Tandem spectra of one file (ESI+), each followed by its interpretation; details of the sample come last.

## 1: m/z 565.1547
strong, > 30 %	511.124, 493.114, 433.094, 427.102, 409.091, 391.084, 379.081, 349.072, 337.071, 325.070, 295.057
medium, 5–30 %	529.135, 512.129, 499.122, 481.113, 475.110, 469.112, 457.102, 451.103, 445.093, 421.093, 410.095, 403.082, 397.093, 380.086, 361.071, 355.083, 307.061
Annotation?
Ion formula C26H29O14+; adduct and structure open. RT = 3.5 min

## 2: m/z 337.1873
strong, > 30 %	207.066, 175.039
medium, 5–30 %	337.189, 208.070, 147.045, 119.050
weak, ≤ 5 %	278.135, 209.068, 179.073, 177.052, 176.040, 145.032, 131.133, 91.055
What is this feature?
Tentatively Sinapoylagmatine, COc1cc(C=CC(=O)NCCCCN=C(N)N)cc(OC)c1O (C16H24N4O4, [M+H]+). RT = 3.3 min.
Fragment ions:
119.050: C8H7O+
147.045: C9H7O2+
175.039: C10H7O3+
207.066: C11H11O4+
337.189: C16H25N4O4+ precursor
Chance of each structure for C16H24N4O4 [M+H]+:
Sinapoylagmatine, COc1cc(C=CC(=O)NCCCCN=C(N)N)cc(OC)c1O, p=66%
something else, p=34%

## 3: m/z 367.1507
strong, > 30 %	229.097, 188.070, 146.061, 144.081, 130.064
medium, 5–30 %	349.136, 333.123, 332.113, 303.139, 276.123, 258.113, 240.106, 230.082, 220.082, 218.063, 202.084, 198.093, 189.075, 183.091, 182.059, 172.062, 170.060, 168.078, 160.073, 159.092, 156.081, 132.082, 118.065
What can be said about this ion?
Likely 1-beta-D-Glucopyranosyl-L-tryptophan, NC(Cc1cn(C2OC(CO)C(O)C(O)C2O)c2ccccc12)C(=O)O (C17H22N2O7, [M+H]+). Likely class: Nucleoside and nucleotide analogues. RT = 0.7 min.
Fragment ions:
118.065: C8H8N+
132.082: C9H10N+
144.081: C10H10N+
146.061: C9H8NO+
156.081: C11H10N+
159.092: C10H11N2+ tryptophan immonium
168.078: C9H12O3+•
170.060: C11H8NO+
183.091: C12H11N2+
220.082: C8H14NO6+
229.097: C13H13N2O2+
230.082: C13H12NO3+
258.113: C15H16NO3+
332.113: C17H18NO6+ (H2O + NH3 lost)
Chance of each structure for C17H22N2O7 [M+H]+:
1-beta-D-Glucopyranosyl-L-tryptophan, NC(Cc1cn(C2OC(CO)C(O)C(O)C2O)c2ccccc12)C(=O)O, p=71%
Tryptophan 2-C-mannoside, NC(Cc1c(C2OC(CO)C(O)C(O)C2O)[nH]c2ccccc12)C(=O)O, p=9%
something else, p=20%

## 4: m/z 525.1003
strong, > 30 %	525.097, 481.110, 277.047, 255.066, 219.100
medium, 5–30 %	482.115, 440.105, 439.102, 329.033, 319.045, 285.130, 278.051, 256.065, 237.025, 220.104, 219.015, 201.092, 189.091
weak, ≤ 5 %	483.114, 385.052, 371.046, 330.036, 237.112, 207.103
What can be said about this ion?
[M+Na]+ of C24H22O12; probably Malonyldaidzin, O=C(O)CC(=O)OCC1OC(Oc2ccc3c(=O)c(-c4ccc(O)cc4)coc3c2)C(O)C(O)C1O or a near isomer. RT = 3.9 min.
Fragment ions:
189.091: C12H13O2+
201.092: C13H13O2+
237.025: C7H9O9+
255.066: C15H11O4+
277.047: C15H10NaO4+
319.045: C15H11O8+
439.102: C21H20NaO9+ (C3H2O3 lost)
481.110: C23H22NaO10+ (CO2 lost)
525.097: C24H22NaO12+ precursor
Chance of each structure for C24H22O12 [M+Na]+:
Malonyldaidzin, O=C(O)CC(=O)OCC1OC(Oc2ccc3c(=O)c(-c4ccc(O)cc4)coc3c2)C(O)C(O)C1O, p=21%
O=C(O)CC(=O)OCC1OC(Oc2cc(O)c3c(=O)c(-c4ccccc4)coc3c2)C(O)C(O)C1O, p=13%
something else, p=66%

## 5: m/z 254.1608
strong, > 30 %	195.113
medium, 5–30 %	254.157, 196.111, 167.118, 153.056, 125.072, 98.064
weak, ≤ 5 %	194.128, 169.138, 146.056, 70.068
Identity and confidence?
[M+H]+ of C11H19N5O2; a weak lead is Verpacamide A, NC(N)=NCCCC1NC(=O)C2CCCN2C1=O or something close to it. A better scan would help confirm this. RT = 0.4 min.
Fragment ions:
167.118: C9H15N2O+ (C2H5N3O lost)
195.113: C10H15N2O2+ (CH5N3 lost)
Chance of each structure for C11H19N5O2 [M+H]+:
Verpacamide A, NC(N)=NCCCC1NC(=O)C2CCCN2C1=O, p=57%
something else, p=43%

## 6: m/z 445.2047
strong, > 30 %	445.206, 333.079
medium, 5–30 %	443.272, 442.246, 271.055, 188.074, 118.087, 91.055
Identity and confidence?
Ion formula C19H34NaO10+; adduct and structure open. A better scan would help confirm this. RT = 4.3 min

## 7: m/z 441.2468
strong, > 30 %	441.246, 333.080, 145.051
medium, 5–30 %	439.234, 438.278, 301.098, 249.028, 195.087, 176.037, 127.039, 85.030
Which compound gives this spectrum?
Ion formula C21H38NaO8+; adduct and structure open. A better scan would help confirm this. Much of the strong signal is not assigned to this ion. RT = 4.3 min

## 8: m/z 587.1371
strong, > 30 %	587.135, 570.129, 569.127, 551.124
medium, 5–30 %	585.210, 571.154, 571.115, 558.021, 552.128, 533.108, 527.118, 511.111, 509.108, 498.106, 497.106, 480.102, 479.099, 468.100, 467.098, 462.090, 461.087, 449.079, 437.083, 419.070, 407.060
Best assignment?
Tentatively Schaftoside, O=c1cc(-c2ccc(O)cc2)oc2c(C3OCC(O)C(O)C3O)c(O)c(C3OC(CO)C(O)C(O)C3O)c(O)c12 (C26H28O14, [M+Na]+). RT = 3.6 min.
Fragment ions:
461.087: C25H17O9+
467.098: C24H19O10+
479.099: C25H19O10+
497.106: C23H22NaO11+ (C3H6O3 lost)
509.108: C26H21O11+ (H7NaO3 lost)
569.127: C26H26NaO13+ (H2O lost)
587.135: C26H28NaO14+ precursor
Chance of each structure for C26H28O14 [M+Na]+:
Schaftoside, O=c1cc(-c2ccc(O)cc2)oc2c(C3OCC(O)C(O)C3O)c(O)c(C3OC(CO)C(O)C(O)C3O)c(O)c12, p=60%
Isoschaftoside, O=c1cc(-c2ccc(O)cc2)oc2c(C3OC(CO)C(O)C(O)C3O)c(O)c(C3OCC(O)C(O)C3O)c(O)c12, p=11%
COc1ccc(-c2cc(=O)c3c(O)c(C4OCC(O)C(O)C4O)c(O)c(C4OCC(O)C(O)C4O)c3o2)cc1O, p=3%
something else, p=26%

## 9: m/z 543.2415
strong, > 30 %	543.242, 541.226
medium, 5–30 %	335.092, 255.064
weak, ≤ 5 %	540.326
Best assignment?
Ion formula C24H40NaO12+; adduct and structure open. This ion alone may not settle the call. RT = 3.4 min

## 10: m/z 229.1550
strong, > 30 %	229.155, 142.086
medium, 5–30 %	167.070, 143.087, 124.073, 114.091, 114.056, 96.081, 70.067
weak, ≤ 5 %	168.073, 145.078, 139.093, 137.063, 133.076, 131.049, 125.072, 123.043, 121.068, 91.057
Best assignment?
Ion formula C11H21N2O3+; adduct and structure open. A better scan would help confirm this. RT = 0.4 min.
Fragment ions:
96.081: C6H10N+
114.056: C5H8NO2+
114.091: C6H12NO+
142.086: C7H12NO2+ (C4H9NO lost)
229.155: C11H21N2O3+ precursor
Chance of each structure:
Tmap, CC(C(=O)N1CCCC1C(=O)[O-])[N+](C)(C)C as [M]+, p=30%
C[N+](C)(C)CCC(=O)N1CCCC1C(=O)O as [M]+ (in silico), p=3%
something else, p=67%

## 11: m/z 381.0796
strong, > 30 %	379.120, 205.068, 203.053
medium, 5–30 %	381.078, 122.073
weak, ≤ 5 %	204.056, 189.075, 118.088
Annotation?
Ion C15H18NaO10+, likely [M+Na]+ of C15H18O10; structure open. A better scan would help confirm this. RT = 0.3 min.
Fragment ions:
203.053: C6H12NaO6+
381.078: C15H18NaO10+ precursor

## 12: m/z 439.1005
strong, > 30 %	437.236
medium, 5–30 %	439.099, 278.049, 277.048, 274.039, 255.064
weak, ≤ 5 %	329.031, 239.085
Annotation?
Ion formula C21H20NaO9+; adduct and structure open. Much of the strong signal is not assigned to this ion. RT = 3.5 min

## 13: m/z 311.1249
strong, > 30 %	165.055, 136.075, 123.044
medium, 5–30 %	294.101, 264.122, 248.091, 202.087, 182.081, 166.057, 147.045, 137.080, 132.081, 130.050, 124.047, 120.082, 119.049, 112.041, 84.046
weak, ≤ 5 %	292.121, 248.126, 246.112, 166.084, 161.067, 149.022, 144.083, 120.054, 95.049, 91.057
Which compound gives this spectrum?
Likely Glutamyltyrosine, NC(CCC(=O)NC(Cc1ccc(O)cc1)C(=O)O)C(=O)O (C14H18N2O6, [M+H]+). RT = 0.5 min.
Fragment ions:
84.046: C4H6NO+
95.049: C6H7O+ (*c1ccc(O)cc1)
119.049: C8H7O+
123.044: C7H7O2+
130.050: C5H8NO3+ (*C(=O)CCC(N)C(=O)O)
132.081: C9H10N+
136.075: C8H10NO+ tyrosine immonium
147.045: C9H7O2+
165.055: C9H9O3+ (*C(Cc1ccc(O)cc1)C(=O)O)
182.081: C9H12NO3+ (*NC(Cc1ccc(O)cc1)C(=O)O)
202.087: C12H12NO2+
Chance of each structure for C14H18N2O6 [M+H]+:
Glutamyltyrosine, NC(CCC(=O)NC(Cc1ccc(O)cc1)C(=O)O)C(=O)O, p=86%
something else, p=14%

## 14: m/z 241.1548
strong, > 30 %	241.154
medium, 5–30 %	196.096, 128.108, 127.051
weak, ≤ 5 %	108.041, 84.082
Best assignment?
Ion C12H21N2O3+, likely [M+H]+ of C12H20N2O3; structure open. RT = 0.4 min.
Fragment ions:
127.051: C5H7N2O2+
128.108: C7H14NO+
196.096: C10H14NO3+ (C2H7N lost)
241.154: C12H21N2O3+ precursor

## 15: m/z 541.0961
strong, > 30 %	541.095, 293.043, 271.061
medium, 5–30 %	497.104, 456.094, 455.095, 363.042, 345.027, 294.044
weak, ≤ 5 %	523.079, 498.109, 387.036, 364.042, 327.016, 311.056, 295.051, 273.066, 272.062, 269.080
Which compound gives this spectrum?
[M+Na]+ of C24H22O13; probably Malonylgenistin, O=C(O)CC(=O)OCC1OC(Oc2cc(O)c3c(=O)c(-c4ccc(O)cc4)coc3c2)C(O)C(O)C1O or a near isomer. RT = 4.2 min.
Fragment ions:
271.061: C15H11O5+
293.043: C15H10NaO5+
455.095: C21H20NaO10+ (C3H2O3 lost)
541.095: C24H22NaO13+ precursor
Chance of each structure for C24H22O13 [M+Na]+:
Malonylgenistin, O=C(O)CC(=O)OCC1OC(Oc2cc(O)c3c(=O)c(-c4ccc(O)cc4)coc3c2)C(O)C(O)C1O, p=23%
O=C(O)CC(=O)OCC1OC(Oc2cc(O)c3c(=O)cc(-c4ccc(O)cc4)oc3c2)C(O)C(O)C1O, p=16%
something else, p=61%

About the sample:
Source given for the study: food metagenome
MS platform: maXis
Study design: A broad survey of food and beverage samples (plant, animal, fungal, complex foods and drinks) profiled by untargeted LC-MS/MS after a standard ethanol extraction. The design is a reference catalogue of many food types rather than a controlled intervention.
Sample: method: C18 reverse phase UHPLC, ESI positive, Bruker maXis impact HD; food category: food_source_plant; setting: solid material, frozen; material: Grain_mixtures_zoo_foods_wheat_base; extract: ethanol-water (19:1)
Project: GFOP - Food - Beverage - Data set 1
Accession: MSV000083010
